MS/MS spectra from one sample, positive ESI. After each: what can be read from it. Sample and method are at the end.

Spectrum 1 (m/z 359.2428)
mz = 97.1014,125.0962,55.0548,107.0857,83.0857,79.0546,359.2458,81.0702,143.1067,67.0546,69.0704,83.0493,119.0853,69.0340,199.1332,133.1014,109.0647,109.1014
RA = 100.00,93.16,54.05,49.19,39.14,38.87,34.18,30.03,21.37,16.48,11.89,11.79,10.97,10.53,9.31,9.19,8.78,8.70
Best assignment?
Candidate ion formulas, none certain: C19H35O6+ (100% of fragment height). If right, neutral C19H34O6, [M+H]+. If C19H35O6+: fragments: 199.1332 C11H19O3+, 143.1067 C8H15O2+, 133.1014 C10H13+, 125.0962 C8H13O+, 119.0853 C9H11+, 109.1014 C8H13+, 109.0647 C7H9O+, 107.0857 C8H11+, 97.1014 C7H13+, 83.0857 C6H11+, 83.0493 C5H7O+, 81.0702 C6H9+, 79.0546 C6H7+, 69.0704 C5H9+, 69.0340 C4H5O+, 67.0546 C5H7+, 55.0548 C4H7+. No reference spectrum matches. Eluted at 222 s.

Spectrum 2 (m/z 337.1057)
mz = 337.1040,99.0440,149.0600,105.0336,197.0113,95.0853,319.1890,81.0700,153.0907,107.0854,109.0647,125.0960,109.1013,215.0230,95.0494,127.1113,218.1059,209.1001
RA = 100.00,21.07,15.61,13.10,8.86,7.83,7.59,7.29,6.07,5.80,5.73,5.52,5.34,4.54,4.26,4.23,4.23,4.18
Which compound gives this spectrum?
Tentative composition C15H22KO6+. Eluted at 222 s.
Peak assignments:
337.1040 = C15H22KO6+ precursor
153.0907 = C9H13O2+
149.0600 = C9H9O2+
127.1113 = C8H15O+
125.0960 = C8H13O+
109.1013 = C8H13+
109.0647 = C7H9O+
107.0854 = C8H11+
105.0336 = C7H5O+
99.0440 = C5H7O2+
95.0853 = C7H11+
95.0494 = C6H7O+
81.0700 = C6H9+

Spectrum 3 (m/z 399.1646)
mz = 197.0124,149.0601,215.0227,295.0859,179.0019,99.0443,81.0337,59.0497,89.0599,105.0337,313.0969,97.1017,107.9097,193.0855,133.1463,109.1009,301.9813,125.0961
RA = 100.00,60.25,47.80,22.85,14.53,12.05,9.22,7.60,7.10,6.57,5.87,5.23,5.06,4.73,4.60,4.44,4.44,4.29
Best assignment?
Composition C19H27O9+; not identified further. This scan alone may not settle the call. Some main peaks are unassigned, so the spectrum may be mixed. Eluted at 222 s.

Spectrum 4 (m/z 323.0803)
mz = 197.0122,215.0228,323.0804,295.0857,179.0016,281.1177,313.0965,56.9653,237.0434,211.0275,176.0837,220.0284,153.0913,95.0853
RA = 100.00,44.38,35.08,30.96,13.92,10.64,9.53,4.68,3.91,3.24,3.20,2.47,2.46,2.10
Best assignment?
Likely metal adduct ion. Eluted at 224 s.

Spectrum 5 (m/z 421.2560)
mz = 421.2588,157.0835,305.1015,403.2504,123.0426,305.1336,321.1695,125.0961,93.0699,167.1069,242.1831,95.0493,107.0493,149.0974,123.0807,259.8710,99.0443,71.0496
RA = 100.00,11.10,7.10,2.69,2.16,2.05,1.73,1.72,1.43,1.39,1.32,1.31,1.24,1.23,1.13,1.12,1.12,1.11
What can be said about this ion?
Tentative composition C22H38NaO6+. Eluted at 224 s.
Peak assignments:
421.2588 = C22H38NaO6+ precursor
167.1069 = C10H15O2+
157.0835 = C6H14NaO3+
125.0961 = C8H13O+
123.0807 = C8H11O+
123.0426 = C5H8NaO2+
107.0493 = C7H7O+
99.0443 = C5H7O2+
95.0493 = C6H7O+
93.0699 = C7H9+
71.0496 = C4H7O+

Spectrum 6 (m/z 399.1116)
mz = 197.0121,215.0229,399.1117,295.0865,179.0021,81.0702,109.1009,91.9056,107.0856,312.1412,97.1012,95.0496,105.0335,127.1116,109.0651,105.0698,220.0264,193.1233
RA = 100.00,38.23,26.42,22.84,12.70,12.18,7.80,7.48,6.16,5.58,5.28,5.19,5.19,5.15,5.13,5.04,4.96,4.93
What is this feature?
Fragments with one fitting formula: 127.1116 C8H15O+, 109.1009 C8H13+, 109.0651 C7H9O+, 107.0856 C8H11+, 105.0698 C8H9+, 97.1012 C7H13+, 95.0496 C6H7O+, 81.0702 C6H9+. Formula: undetermined. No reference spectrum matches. Eluted at 224 s.

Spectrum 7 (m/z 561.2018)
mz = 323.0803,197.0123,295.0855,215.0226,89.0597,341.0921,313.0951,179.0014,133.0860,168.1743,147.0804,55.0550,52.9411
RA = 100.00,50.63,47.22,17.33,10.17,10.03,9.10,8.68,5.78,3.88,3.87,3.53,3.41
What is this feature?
Fragments with one fitting formula: 133.0860 C6H13O3+, 89.0597 C4H9O2+. Candidate ion formulas, none certain: C26H33N4O8S+ (93% of fragment height). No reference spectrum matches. Eluted at 225 s.

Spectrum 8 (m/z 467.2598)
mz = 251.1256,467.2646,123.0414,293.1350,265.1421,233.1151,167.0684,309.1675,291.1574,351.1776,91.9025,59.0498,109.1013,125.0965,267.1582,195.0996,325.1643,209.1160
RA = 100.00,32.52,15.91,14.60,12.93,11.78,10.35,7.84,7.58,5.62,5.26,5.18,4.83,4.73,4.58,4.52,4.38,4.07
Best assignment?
Tentative composition C23H40NaO8+. Eluted at 225 s.
Peak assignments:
467.2646 = C23H40NaO8+ precursor
351.1776 = C17H28NaO6+
325.1643 = C17H25O6+
309.1675 = C15H26NaO5+
291.1574 = C15H24NaO4+
265.1421 = C13H22NaO4+
251.1256 = C12H20NaO4+
233.1151 = C12H18NaO3+
209.1160 = C10H18NaO3+
195.0996 = C9H16NaO3+
167.0684 = C7H12NaO3+
125.0965 = C8H13O+
123.0414 = C5H8NaO2+
109.1013 = C8H13+
59.0498 = C3H7O+

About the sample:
Species: Homo sapiens
MS platform: Q Exactive
This injection: time: day 19; material: skin swab; clinical group: Staphylococcus aureus device infection; extract: ethanol-water (1:1); method: C18 reverse phase, positive ESI, Q Exactive; treatment: bacteriophage therapy with antibiotics
Data set: Bacteriophage
Keywords: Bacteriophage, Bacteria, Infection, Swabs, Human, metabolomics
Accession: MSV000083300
